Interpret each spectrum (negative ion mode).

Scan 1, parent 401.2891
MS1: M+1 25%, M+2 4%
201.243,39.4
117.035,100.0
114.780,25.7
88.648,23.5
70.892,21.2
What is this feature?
Composition C22H41O6-; not identified further. This scan alone may not settle the call. Some main peaks are unassigned, so the spectrum may be mixed. tR 172 s. Energy setting: 30.

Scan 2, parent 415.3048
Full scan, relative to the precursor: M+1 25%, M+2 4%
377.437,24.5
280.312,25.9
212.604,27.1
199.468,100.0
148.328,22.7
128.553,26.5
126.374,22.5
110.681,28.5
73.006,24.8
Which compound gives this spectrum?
Tentative composition C23H43O6-. Some main peaks are unassigned, so the spectrum may be mixed. tR 166 s. Energy setting: 30.

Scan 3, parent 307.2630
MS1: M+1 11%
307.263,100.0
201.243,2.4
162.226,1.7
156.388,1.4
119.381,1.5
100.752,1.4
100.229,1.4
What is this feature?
Tentative composition C20H35O2-. This scan alone may not settle the call. tR 175 s. Energy setting: 30.

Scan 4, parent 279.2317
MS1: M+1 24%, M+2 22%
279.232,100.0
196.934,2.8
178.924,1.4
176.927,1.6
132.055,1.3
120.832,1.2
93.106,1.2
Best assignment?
Likely inorganic or metal-containing ion. Confidence 0.80. tR 167 s. Energy setting: 30.

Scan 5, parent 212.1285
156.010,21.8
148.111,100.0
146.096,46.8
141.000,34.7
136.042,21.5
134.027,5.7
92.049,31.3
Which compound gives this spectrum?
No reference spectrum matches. No formula scored well. Mass differences fit CH2O2 + H2O to 148.111. The spectrum may be mixed. tR 167 s. Energy setting: 30.

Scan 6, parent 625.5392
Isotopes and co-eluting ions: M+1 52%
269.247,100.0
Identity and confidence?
Tentative composition C38H73O6-. tR 169 s. Energy setting: 30.
Assigned peaks: 269.247: C17H33O2-

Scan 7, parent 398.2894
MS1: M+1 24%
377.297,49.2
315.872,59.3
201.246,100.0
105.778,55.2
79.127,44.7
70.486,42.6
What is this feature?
Tentative composition C22H40NO5-. Some main peaks are unassigned, so the spectrum may be mixed. tR 171 s. Energy setting: 30.

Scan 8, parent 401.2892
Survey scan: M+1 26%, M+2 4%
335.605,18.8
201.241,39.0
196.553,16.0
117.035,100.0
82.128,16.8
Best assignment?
Composition C22H41O6-; not identified further. This scan alone may not settle the call. tR 170 s. Energy setting: 30.

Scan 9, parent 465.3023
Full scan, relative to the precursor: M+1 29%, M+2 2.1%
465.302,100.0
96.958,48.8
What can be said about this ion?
Tentatively cholesterol sulfate, CC(C)CCCC(C)C1CCC2C3CC=C4CC(OS(=O)(=O)O)CCC4(C)C3CCC12C or a related isomer (C27H46O4S, [M-H]-). Likely class: Steroids and steroid derivatives. This scan alone may not settle the call. Confidence 0.54. tR 167 s. Energy setting: 30.
Assigned peaks: 96.958: HO4S- | 465.302: precursor
Chance of each structure for C27H46O4S [M-H]-: cholesterol sulfate, CC(C)CCCC(C)C1CCC2C3CC=C4CC(OS(=O)(=O)O)CCC4(C)C3CCC12C, p=29% | CC(CCC(C)(C)C)C1CCC2C3CC=C4CC(OS(=O)(=O)O)CCC4(C)C3CCC12C, p=14% | CC(C)CCCC(C)C1CC2C3CC=C4CC(OS(=O)(=O)O)CCC4(C)C3CCC2(C)C1, p=8% | CCCCCCCCC1CCC2C3CC=C4CC(OS(=O)(=O)O)CCC4(C)C3CCC12C, p=6% | CC(C)CCCC(C)C1CCC2C3CC=C4CCCC(OS(=O)(=O)O)C4(C)C3CCC12C, p=4% | none of these, p=39%

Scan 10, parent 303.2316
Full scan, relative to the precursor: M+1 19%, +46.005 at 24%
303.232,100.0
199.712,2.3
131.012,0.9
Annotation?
Tentative composition C20H31O2-. May be an in-source fragment. tR 166 s. Energy setting: 30.

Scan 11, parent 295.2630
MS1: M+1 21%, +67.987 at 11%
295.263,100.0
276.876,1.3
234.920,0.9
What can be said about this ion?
Tentative composition C19H35O2-. This scan alone may not settle the call. tR 178 s. Energy setting: 30.

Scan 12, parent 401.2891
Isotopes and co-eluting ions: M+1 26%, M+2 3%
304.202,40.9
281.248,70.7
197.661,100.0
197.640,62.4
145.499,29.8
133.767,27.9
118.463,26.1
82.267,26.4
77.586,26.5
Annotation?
Composition C22H41O6-; not identified further. This scan alone may not settle the call. Some main peaks are unassigned, so the spectrum may be mixed. tR 165 s. Energy setting: 30.

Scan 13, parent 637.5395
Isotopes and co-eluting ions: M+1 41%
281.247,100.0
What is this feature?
Composition C39H73O6-; not identified further. This scan alone may not settle the call. Confidence 0.96. tR 171 s. Energy setting: 30.
Assigned peaks: 281.247: C18H33O2-

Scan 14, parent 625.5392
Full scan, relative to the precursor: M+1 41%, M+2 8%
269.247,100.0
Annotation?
Tentative composition C38H73O6-. tR 172 s. Energy setting: 30.
Assigned peaks: 269.247: C17H33O2-

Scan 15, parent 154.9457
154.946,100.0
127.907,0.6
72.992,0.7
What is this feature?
Tentative composition C7HCl2-. May be an in-source fragment. tR 178 s. Energy setting: 30.

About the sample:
Sample origin: Homo sapiens
Mass spectrometer: Thermo Q Exactive Plus Orbitrap
Material: jejunum lumen supernatant
Time: time point 14
Method: CSH, negative mode
Sample metadata: factor: Time point 14
Project: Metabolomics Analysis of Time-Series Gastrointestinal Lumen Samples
